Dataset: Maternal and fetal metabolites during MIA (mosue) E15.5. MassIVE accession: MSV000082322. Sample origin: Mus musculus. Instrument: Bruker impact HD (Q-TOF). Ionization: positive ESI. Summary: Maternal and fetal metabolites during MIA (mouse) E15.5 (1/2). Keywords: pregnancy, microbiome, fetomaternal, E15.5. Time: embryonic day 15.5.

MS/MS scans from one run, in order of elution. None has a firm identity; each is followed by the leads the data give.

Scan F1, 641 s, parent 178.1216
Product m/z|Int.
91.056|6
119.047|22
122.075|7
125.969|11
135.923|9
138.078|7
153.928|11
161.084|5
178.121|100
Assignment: Tentative composition C11H16NO+. This scan alone may not settle the call.

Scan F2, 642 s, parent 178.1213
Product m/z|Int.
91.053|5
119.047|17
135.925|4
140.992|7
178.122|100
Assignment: Tentative composition C11H16NO+. This scan alone may not settle the call.

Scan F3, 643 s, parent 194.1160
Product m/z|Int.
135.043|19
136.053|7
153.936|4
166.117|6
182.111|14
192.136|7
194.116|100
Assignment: Tentative composition C11H16NO2+. This scan alone may not settle the call.

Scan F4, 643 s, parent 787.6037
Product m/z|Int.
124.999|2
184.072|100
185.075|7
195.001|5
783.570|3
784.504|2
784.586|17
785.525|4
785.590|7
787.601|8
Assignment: Ion formula C44H85NO8P+; adduct and structure open. The selected precursor is its M+1 isotope peak. (p = 0.97)

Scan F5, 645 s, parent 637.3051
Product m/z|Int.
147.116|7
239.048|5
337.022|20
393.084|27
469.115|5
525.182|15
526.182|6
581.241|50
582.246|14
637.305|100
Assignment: Tentative composition C33H51O8P2+. (p = 0.58).
Assigned peaks: 637.305 = precursor; 581.241 = C29H43O8P2+; 526.182 = C25H36O8P2+•; 469.115 = C21H27O8P2+; 393.084 = C15H23O8P2+; 147.116 = C11H15+
Possible structures for C33H50O8P2 [M+H]+ (probability): CC(C)(C)c1ccc(OP2(=O)OCC3(CO2)COP(=O)(Oc2ccc(C(C)(C)C)cc2C(C)(C)C)OC3)c(C(C)(C)C)c1 (0.31); not listed (0.69)

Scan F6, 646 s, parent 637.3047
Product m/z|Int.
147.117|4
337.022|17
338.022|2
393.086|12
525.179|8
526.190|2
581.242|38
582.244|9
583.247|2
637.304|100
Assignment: Tentative composition C33H51O8P2+. (p = 0.58).
Assigned peaks: 637.304 = precursor; 581.242 = C29H43O8P2+; 525.179 = C25H35O8P2+; 393.086 = C15H23O8P2+; 337.022 = C11H15O8P2+; 147.117 = C11H15+
Possible structures for C33H50O8P2 [M+H]+ (probability): CC(C)(C)c1ccc(OP2(=O)OCC3(CO2)COP(=O)(Oc2ccc(C(C)(C)C)cc2C(C)(C)C)OC3)c(C(C)(C)C)c1 (0.31); not listed (0.69)

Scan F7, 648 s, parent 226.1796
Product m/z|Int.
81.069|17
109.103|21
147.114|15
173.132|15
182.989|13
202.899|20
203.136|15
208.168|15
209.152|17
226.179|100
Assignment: Ion formula C13H24NO2+; adduct and structure open.

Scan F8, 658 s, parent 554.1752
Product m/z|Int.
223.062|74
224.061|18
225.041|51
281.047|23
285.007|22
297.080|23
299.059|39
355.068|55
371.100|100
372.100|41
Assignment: Reads as siloxane background ion. (p = 0.95)

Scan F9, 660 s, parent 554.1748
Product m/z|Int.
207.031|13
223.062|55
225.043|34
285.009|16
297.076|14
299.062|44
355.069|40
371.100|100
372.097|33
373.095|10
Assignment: Reads as siloxane background ion. (p = 0.95)

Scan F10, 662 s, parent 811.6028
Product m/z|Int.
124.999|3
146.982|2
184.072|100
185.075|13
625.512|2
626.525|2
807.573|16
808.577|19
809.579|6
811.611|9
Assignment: Likely the lipid PC 38:4 (C46H84NO8P, [M+H]+). The selected precursor is its M+1 isotope peak. (p = 0.85)

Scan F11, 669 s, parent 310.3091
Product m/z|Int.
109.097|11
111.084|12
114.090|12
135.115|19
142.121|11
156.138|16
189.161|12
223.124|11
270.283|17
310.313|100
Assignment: No confident match or formula.

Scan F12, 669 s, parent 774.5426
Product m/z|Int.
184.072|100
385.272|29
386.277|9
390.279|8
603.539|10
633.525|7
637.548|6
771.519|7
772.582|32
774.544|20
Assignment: Tentative composition C45H77NO7P+. (p = 0.80).
Assigned peaks: 774.544 = precursor; 633.525 = C43H69O3+; 390.279 = C27H36NO+; 184.072 = C5H15NO4P+

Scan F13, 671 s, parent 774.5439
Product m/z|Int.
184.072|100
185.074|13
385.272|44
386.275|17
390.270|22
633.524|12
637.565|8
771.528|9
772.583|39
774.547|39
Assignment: Tentative composition C45H77NO7P+. Likely class: Glycerophospholipids. (p = 0.80).
Assigned peaks: 774.547 = precursor; 633.524 = C43H69O3+; 184.072 = C5H15NO4P+

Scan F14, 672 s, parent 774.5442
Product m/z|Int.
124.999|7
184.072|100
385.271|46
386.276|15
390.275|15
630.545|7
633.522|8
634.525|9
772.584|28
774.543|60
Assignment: Tentative composition C45H77NO7P+. Likely class: Glycerophospholipids. (p = 0.80).
Assigned peaks: 774.543 = precursor; 633.522 = C43H69O3+; 630.545 = C40H72NO4+; 184.072 = C5H15NO4P+; 124.999 = C2H6O4P+

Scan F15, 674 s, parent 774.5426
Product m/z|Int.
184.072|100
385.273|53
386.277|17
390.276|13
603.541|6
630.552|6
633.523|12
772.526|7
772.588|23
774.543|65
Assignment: Tentative composition C45H77NO7P+. Likely class: Glycerophospholipids. (p = 0.80).
Assigned peaks: 774.543 = precursor; 633.523 = C43H69O3+; 385.273 = C25H37O3+; 184.072 = C5H15NO4P+

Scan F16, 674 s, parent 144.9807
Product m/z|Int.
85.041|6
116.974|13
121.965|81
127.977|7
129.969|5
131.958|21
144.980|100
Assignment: Tentative composition C2H7ClO3P+. This scan alone may not settle the call. Much of the strong signal is not assigned to this ion.

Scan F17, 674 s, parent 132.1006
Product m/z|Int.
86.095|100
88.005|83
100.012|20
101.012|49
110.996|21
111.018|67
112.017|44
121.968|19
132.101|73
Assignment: Neutral losses: CH2O2 to 86.095.

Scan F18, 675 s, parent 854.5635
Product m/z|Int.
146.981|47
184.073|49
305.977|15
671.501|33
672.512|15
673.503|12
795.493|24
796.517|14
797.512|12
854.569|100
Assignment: Tentative composition C48H82NNaO8P+. (p = 0.58).
Assigned peaks: 854.569 = precursor; 796.517 = C45H76NNaO7P+; 795.493 = C45H73NaO8P+; 146.981 = C2H5NaO4P+

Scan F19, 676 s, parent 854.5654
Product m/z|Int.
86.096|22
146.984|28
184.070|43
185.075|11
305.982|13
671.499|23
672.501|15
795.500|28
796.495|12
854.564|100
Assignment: Tentative composition C48H82NNaO8P+. (p = 0.65).
Assigned peaks: 854.564 = precursor; 796.495 = C45H74NaO8P+•; 146.984 = C4H4O4P+; 86.096 = C5H12N+

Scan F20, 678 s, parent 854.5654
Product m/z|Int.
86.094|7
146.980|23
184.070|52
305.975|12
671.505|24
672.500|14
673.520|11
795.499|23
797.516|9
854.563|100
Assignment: Tentative composition C48H82NNaO8P+.

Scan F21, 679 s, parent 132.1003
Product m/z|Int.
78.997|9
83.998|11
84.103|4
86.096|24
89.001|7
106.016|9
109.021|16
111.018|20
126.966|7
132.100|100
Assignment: Neutral losses: CH2O2 to 86.096.

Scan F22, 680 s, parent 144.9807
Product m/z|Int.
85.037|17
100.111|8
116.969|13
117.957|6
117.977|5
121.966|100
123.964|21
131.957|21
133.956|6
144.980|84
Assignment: Reads as inorganic or metal-containing ion. (p = 0.80)

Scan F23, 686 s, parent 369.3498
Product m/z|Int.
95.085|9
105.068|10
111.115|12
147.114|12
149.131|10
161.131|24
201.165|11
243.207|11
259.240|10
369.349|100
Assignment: Tentatively Cholesterol, CC(C)CCCC(C)C1CCC2C3CC=C4CC(O)CCC4(C)C3CCC12C or a related isomer (C27H46O, [M+H-H2O]+).

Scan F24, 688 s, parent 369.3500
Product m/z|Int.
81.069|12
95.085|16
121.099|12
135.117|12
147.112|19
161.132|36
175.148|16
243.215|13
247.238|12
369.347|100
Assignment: Ion formula C27H45+; adduct and structure open.

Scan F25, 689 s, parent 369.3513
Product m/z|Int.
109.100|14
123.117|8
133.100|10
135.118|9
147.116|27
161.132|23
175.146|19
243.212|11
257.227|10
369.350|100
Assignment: Ion formula C27H45+; adduct and structure open. This scan alone may not settle the call. (p = 0.90).
Assigned peaks: 369.350 = precursor; 161.132 = C12H17+; 147.116 = C11H15+; 133.100 = C10H13+; 123.117 = C9H15+; 109.100 = C8H13+
Possible structures (probability): CC(C)CCCC(C)C1CCC2C3C=CC4=CCCCC4(C)C3CCC12C as [M+H]+ (0.06); Cholesterol, CC(C)CCCC(C)C1CCC2C3CC=C4CC(O)CCC4(C)C3CCC12C as [M+H-H2O]+ (0.05); Cholesta-3,5-diene, CC(C)CCCC(C)C1CCC2C3CC=C4C=CCCC4(C)C3CCC12C as [M+H]+ (0.04); not listed (0.85)

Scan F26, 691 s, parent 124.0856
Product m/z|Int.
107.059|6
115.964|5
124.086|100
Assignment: Ion C6H10N3+, likely [M+H]+ of C6H9N3; structure open. (p = 0.88).
Assigned peaks: 124.086 = precursor; 107.059 = C6H7N2+
Possible structures for C6H9N3 [M+H]+ (probability): 2-amino-4,6-dimethylpyrimidine, Cc1cc(C)nc(N)n1 (0.13); benzene-1,3,5-triamine, Nc1cc(N)cc(N)c1 (0.04); 2,5-dimethylpyrimidin-4-amine, Cc1ncc(C)c(N)n1 (0.04); not listed (0.79)

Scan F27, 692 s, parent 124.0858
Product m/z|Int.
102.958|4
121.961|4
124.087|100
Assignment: Tentative composition C6H10N3+. This scan alone may not settle the call.

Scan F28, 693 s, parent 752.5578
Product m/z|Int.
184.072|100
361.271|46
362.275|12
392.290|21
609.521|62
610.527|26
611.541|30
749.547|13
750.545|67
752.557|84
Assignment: Tentative composition C43H79NO7P+. (p = 0.55).
Assigned peaks: 752.557 = precursor; 611.541 = C41H71O3+; 392.290 = C20H43NO4P+; 361.271 = C23H37O3+; 184.072 = C5H15NO4P+

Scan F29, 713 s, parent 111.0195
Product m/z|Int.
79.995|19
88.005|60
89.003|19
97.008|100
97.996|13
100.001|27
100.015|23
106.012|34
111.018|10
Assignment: Tentative composition C2H8O3P+. This scan alone may not settle the call. Much of the strong signal is not assigned to this ion.

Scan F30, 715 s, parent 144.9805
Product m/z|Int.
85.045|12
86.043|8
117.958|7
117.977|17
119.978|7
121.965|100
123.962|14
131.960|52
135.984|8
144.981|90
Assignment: Reads as inorganic or metal-containing ion. (p = 0.80)

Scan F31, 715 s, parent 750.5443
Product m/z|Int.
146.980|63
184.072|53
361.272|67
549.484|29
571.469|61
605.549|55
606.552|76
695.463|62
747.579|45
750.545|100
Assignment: Tentative composition C43H77NO7P+. This scan alone may not settle the call. (p = 0.71).
Assigned peaks: 750.545 = precursor; 605.549 = C39H73O4+; 571.469 = C37H63O4+; 549.484 = C35H65O4+; 361.272 = C23H37O3+; 184.072 = C5H15NO4P+

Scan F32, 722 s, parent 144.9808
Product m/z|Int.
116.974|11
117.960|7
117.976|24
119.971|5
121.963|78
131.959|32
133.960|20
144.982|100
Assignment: Reads as inorganic or metal-containing ion. (p = 0.80)

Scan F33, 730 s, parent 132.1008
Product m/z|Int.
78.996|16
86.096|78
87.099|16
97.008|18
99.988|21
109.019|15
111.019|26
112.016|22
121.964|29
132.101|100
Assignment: Ion formula C6H14NO2+; adduct and structure open. This scan alone may not settle the call. Much of the strong signal is not assigned to this ion.

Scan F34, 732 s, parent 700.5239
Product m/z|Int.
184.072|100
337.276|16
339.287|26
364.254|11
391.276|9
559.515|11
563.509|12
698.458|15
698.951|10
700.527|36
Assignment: Tentative composition C39H75NO7P+. (p = 0.52).
Assigned peaks: 700.527 = precursor; 339.287 = C21H39O3+; 337.276 = C24H35N+•; 184.072 = C5H15NO4P+
